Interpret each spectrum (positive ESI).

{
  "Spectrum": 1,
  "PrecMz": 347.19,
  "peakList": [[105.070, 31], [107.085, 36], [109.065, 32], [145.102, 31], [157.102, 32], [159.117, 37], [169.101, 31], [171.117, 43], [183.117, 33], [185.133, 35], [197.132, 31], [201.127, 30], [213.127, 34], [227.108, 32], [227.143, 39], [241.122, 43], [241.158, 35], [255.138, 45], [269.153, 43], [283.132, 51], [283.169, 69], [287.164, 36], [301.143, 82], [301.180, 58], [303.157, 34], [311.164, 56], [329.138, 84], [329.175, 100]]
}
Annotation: Small ions: 171.117 C13H15+, 169.101 C13H13+, 109.065 C7H9O+, 107.085 C8H11+, 105.070 C8H9+. It comes off at 6.3 min.

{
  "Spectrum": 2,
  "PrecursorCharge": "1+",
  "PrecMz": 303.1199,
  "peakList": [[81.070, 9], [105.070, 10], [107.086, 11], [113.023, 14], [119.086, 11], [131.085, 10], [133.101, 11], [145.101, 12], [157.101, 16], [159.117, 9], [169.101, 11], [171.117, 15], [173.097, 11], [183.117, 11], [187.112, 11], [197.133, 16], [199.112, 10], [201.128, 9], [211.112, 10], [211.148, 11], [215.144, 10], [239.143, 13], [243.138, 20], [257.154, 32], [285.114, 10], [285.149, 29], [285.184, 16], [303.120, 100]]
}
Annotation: Small ions: 171.117 C13H15+, 131.085 C10H11+, 119.086 C9H11+, 113.023 C5H5O3+, 107.086 C8H11+, 105.070 C8H9+, 81.070 C6H9+. It comes off at 6.3 min.

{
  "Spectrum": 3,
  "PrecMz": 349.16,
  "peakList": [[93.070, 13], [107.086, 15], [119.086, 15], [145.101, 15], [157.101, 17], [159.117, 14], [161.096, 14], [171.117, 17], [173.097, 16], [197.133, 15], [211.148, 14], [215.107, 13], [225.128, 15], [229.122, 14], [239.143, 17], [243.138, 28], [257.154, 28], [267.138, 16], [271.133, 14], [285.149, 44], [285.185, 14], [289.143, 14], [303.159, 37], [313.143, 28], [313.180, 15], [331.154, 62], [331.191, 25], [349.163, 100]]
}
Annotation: Probably not a sample metabolite as such: calcium adduct ion, CaC14H31NO4S+. (p = 0.56). It comes off at 6.3 min.

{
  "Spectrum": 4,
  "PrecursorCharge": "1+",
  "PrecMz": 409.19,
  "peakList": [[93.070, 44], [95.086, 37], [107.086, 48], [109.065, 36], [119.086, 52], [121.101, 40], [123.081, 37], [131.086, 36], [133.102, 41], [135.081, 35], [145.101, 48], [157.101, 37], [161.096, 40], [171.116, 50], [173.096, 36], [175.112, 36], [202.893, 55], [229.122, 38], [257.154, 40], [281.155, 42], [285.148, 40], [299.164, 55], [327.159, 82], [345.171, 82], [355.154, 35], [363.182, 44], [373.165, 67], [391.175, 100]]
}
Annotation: Probably not a sample metabolite as such: calcium adduct ion, CaC17H36NO5Cl+. (p = 0.52). It comes off at 6.4 min.

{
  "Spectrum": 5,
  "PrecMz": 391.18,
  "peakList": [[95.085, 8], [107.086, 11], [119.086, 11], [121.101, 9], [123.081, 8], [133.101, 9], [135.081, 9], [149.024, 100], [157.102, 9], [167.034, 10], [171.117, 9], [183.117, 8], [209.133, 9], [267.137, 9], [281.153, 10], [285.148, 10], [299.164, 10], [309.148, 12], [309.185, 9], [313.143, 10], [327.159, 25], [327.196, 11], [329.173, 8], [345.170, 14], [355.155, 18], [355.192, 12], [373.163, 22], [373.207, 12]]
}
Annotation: Probably not a sample metabolite as such: calcium adduct ion, CaC17H34NO4Cl+. (p = 0.56). It comes off at 6.4 min.

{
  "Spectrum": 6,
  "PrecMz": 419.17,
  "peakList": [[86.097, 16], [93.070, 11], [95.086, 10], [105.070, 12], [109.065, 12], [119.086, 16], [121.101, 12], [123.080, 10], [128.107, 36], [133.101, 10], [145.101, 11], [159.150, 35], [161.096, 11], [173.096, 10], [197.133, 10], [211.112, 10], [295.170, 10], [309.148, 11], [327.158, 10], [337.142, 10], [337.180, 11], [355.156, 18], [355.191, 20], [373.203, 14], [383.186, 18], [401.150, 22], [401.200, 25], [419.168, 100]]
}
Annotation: Small ions: 159.150 C8H19N2O+, 128.107 C7H14NO+, 123.080 C8H11O+, 119.086 C9H11+, 109.065 C7H9O+, 105.070 C8H9+, 95.086 C7H11+, 93.070 C7H9+, 86.097 C5H12N+. It comes off at 6.4 min.

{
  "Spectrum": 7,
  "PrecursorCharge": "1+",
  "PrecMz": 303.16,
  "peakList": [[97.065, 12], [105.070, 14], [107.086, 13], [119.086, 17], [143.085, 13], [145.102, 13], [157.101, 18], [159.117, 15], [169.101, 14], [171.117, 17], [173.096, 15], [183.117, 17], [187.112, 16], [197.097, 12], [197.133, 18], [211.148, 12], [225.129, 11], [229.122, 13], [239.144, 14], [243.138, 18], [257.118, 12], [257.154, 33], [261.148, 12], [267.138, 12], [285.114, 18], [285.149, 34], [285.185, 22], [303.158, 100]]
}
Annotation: Small ions: 171.117 C13H15+, 169.101 C13H13+, 143.085 C11H11+, 119.086 C9H11+, 107.086 C8H11+, 105.070 C8H9+, 97.065 C6H9O+. It comes off at 6.4 min.

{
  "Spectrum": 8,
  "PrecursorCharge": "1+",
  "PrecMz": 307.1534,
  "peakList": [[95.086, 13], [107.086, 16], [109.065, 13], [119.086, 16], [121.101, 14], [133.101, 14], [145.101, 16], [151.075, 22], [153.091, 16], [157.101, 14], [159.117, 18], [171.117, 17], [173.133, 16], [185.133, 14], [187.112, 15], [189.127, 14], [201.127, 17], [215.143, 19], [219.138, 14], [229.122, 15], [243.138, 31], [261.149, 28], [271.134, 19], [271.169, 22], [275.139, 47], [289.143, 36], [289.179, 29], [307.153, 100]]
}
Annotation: Small ions: 173.133 C13H17+, 171.117 C13H15+, 119.086 C9H11+, 109.065 C7H9O+, 107.086 C8H11+, 95.086 C7H11+. It comes off at 6.4 min.

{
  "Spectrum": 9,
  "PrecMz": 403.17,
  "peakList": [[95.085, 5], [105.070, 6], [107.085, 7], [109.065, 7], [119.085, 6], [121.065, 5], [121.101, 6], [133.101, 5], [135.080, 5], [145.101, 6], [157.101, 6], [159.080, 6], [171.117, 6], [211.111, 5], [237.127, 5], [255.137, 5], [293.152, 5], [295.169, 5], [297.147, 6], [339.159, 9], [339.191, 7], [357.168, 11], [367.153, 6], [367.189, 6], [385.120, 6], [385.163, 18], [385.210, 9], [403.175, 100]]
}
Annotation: Probably not a sample metabolite as such: calcium adduct ion, CaC17H33NO5S+. (p = 0.62). It comes off at 6.5 min.

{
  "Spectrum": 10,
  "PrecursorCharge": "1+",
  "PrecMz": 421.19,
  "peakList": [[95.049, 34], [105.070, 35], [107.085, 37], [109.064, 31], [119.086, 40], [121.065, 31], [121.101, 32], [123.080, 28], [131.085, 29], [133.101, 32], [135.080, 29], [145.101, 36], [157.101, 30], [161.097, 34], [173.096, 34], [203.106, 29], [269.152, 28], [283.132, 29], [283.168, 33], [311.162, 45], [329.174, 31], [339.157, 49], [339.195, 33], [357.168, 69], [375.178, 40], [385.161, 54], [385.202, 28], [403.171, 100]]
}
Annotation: Small ions: 131.085 C10H11+, 121.065 C8H9O+, 119.086 C9H11+, 109.064 C7H9O+, 107.085 C8H11+, 105.070 C8H9+, 95.049 C6H7O+. It comes off at 6.5 min.

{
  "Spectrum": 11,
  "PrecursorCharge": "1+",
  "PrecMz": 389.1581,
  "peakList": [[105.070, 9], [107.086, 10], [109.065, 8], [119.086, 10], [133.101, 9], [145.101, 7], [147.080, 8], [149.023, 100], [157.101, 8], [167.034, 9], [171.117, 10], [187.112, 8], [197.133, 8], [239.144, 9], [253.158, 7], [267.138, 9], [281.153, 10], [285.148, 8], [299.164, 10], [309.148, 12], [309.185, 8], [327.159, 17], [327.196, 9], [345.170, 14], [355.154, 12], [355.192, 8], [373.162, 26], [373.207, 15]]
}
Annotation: Small ions: 171.117 C13H15+, 119.086 C9H11+, 109.065 C7H9O+, 107.086 C8H11+, 105.070 C8H9+. It comes off at 6.5 min.

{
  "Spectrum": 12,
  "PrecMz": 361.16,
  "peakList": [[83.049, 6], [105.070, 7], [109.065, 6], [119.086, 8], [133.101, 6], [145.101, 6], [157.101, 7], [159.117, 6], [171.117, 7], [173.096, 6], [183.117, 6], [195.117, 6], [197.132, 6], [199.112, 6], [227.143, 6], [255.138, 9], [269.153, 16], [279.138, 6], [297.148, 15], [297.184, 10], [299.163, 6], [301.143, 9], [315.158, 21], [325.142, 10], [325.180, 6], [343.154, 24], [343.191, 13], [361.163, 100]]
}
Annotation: Small ions: 171.117 C13H15+, 119.086 C9H11+, 109.065 C7H9O+, 105.070 C8H9+, 83.049 C5H7O+. It comes off at 6.5 min.

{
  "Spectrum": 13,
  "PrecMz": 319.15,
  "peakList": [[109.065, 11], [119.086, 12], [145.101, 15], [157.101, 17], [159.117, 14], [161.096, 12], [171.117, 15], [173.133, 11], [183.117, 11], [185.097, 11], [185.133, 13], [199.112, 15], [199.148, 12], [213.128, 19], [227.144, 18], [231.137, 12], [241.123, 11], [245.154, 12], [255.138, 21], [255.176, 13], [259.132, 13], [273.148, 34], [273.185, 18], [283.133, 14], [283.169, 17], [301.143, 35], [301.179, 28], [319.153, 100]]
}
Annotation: Small ions: 173.133 C13H17+, 119.086 C9H11+, 109.065 C7H9O+. It comes off at 6.5 min.

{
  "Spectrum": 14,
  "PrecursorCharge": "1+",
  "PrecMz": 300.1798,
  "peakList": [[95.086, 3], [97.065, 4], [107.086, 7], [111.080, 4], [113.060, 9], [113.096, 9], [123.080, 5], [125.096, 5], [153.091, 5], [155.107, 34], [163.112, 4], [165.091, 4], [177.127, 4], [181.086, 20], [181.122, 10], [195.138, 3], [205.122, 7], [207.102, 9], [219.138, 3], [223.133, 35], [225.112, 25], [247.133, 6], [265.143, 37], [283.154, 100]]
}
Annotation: Small ions: 155.107 C9H15O2+, 153.091 C9H13O2+, 125.096 C8H13O+, 123.080 C8H11O+, 113.096 C7H13O+, 113.060 C6H9O2+, 107.086 C8H11+. It comes off at 6.5 min.

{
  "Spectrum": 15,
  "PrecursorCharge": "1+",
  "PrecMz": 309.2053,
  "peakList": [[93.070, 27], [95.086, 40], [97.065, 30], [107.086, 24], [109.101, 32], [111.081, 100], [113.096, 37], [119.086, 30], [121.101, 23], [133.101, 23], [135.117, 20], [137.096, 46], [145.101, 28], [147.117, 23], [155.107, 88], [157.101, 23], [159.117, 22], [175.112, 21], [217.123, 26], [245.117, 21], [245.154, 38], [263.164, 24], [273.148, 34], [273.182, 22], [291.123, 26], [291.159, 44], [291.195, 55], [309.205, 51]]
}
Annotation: The ion at 155.107 would be the monomer if this is a proton-bound dimer. Small ions: 155.107 C9H15O2+, 147.117 C11H15+, 137.096 C9H13O+, 135.117 C10H15+, 119.086 C9H11+, 113.096 C7H13O+, 111.081 C7H11O+, 109.101 C8H13+, 107.086 C8H11+, 97.065 C6H9O+, 95.086 C7H11+, 93.070 C7H9+. It comes off at 6.5 min.

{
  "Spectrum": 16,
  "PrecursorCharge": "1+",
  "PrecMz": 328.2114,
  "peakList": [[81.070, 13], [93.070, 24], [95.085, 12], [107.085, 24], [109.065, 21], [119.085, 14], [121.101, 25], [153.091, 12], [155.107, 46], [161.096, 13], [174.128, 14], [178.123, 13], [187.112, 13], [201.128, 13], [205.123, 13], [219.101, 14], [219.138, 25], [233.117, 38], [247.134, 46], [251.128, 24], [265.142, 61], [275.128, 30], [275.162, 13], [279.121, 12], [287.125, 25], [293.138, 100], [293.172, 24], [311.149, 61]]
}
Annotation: Small ions: 174.128 C12H16N+, 155.107 C9H15O2+, 153.091 C9H13O2+, 119.085 C9H11+, 109.065 C7H9O+, 107.085 C8H11+, 95.085 C7H11+, 93.070 C7H9+, 81.070 C6H9+. It comes off at 6.5 min.

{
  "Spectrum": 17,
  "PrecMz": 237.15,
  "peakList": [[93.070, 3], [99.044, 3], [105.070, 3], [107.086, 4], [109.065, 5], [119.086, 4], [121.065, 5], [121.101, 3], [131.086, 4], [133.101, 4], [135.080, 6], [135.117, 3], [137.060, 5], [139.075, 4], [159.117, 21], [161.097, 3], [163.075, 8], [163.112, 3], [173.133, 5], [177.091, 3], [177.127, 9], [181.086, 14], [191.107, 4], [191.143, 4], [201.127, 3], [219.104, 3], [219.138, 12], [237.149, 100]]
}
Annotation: Small ions: 173.133 C13H17+, 163.112 C11H15O+, 137.060 C8H9O2+, 135.117 C10H15+, 135.080 C9H11O+, 131.086 C10H11+, 121.065 C8H9O+, 119.086 C9H11+, 109.065 C7H9O+, 107.086 C8H11+, 105.070 C8H9+, 99.044 C5H7O2+, 93.070 C7H9+. It comes off at 6.6 min.

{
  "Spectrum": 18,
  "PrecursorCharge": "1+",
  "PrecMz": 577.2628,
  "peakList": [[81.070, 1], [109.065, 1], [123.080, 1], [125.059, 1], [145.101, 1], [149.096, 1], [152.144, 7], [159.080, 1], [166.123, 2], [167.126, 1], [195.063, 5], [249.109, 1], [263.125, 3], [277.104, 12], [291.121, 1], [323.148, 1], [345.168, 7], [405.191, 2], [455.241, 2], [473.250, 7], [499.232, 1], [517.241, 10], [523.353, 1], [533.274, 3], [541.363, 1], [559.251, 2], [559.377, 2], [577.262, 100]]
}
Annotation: Small ions: 166.123 C10H16NO+, 152.144 C10H18N+, 109.065 C7H9O+, 81.070 C6H9+. It comes off at 6.6 min.

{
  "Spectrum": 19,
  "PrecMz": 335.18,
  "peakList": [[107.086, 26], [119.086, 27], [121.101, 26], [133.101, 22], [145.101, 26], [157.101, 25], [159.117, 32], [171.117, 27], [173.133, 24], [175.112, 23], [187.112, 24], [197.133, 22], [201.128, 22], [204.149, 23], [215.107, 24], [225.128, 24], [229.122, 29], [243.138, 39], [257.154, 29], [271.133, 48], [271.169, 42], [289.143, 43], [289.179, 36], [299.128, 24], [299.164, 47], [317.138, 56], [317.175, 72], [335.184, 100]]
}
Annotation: Probably not a sample metabolite as such: calcium adduct ion, CaC14H33NO3S+. (p = 0.58). It comes off at 6.6 min.

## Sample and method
Source given for the study: environmental samples
MS platform: Q Exactive
Run details: method: C18 reverse phase, positive ESI, Q Exactive; extract: PPL solid-phase extraction, methanol elution; latitude and longitude as deposited: 34.85 N, 121.50 W; material: seawater dissolved organic matter
Data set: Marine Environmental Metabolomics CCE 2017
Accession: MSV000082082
